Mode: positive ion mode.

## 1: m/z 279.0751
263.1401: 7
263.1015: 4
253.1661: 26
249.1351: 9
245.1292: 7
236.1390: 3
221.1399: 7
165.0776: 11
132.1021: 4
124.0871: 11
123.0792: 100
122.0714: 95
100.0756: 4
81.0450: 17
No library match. Candidate ion formulas, none certain: C11H12ClN6O+ (score 0.11, explains 58%). Small ions: 124.0871 C6H10N3+, 122.0714 C6H8N3+, 81.0450 C4H5N2+. Elutes at 1.7 min.

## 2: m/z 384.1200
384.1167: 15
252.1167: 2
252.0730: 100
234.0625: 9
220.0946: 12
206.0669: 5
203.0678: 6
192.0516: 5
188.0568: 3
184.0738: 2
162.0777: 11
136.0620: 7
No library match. No formula scored well. Small ions: 162.0777 C7H8N5+, 136.0620 C5H6N5+. Elutes at 1.9 min.

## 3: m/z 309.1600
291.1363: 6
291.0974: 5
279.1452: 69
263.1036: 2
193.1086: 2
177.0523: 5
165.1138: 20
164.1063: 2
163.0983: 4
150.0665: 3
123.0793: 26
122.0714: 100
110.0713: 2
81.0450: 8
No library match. No formula scored well. Small ions: 165.1138 C8H13N4+, 122.0714 C6H8N3+, 81.0450 C4H5N2+. Elutes at 2.2 min.

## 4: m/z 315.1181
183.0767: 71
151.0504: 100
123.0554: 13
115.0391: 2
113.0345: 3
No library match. Candidate ion formulas, none certain: C13H19N2O7+ (score 0.42, explains 100%). Mass differences fit C5H8O4 to 183.0767. Small ions: 123.0554 C6H7N2O+. Elutes at 2.2 min.

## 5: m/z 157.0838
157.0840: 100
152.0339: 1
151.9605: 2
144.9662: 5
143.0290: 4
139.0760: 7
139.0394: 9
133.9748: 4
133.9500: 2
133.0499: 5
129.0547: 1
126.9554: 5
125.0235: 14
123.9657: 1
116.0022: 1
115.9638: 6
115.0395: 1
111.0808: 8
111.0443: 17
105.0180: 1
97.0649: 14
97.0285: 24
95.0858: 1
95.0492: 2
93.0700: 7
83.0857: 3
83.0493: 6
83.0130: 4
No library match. No formula scored well. Small ions: 111.0443 C6H7O2+, 97.0285 C5H5O2+, 83.0493 C5H7O+, 83.0130 C4H3O2+. Elutes at 2.3 min.

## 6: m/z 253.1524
253.1524: 100 precursor
236.0928: 1
235.1126: 4
235.0240: 2
221.0918: 1
217.0134: 3
207.1138: 4
193.0985: 1
189.0905: 1
166.0868: 12 C9H12NO2+ (C2H10NNaO lost)
162.0914: 1 C10H12NO+ (CH10NNaO2 lost)
149.0271: 1
147.0812: 1 C10H11O+
133.0858: 1
131.0702: 1 C6H11O3+
124.0761: 1 C7H10NO+
123.0802: 1 C8H11O+
121.0863: 1
120.0809: 11 C8H10N+
117.0547: 3 C5H9O3+
109.1009: 1 C8H13+
107.0856: 1 C8H11+
103.0393: 3 C4H7O3+
95.0491: 1 C6H7O+
91.0542: 1 C7H7+
89.0597: 2
89.0058: 3
87.0442: 3 C4H7O2+
Ion formula probably C11H22N2NaO3+. This ion alone may not settle the call. Elutes at 2.3 min.

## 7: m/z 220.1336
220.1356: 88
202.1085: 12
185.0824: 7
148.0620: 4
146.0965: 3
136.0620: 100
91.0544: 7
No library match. No formula scored well. Small ions: 91.0544 C7H7+. Elutes at 2.3 min.

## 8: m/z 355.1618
355.1618: 51 precursor
337.1413: 9
337.0987: 3
319.1299: 3
309.1055: 3
296.0340: 4
265.1303: 3
223.1194: 100 C10H15N4O2+
163.0979: 11 C8H11N4+
139.0977: 6 C6H11N4+
134.0272: 3
123.0792: 4
122.0715: 13 C6H8N3+
115.0216: 3
Ion formula probably C15H23N4O6+. Elutes at 2.4 min.

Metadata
Sample origin: Pseudo-nitzschia delicatissima
Instrument: Q-Exactive
Study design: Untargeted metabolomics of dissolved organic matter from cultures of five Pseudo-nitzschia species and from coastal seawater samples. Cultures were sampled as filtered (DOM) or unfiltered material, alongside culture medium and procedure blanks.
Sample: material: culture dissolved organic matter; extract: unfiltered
Dataset: Pseudonitzschia Metabolomes
MassIVE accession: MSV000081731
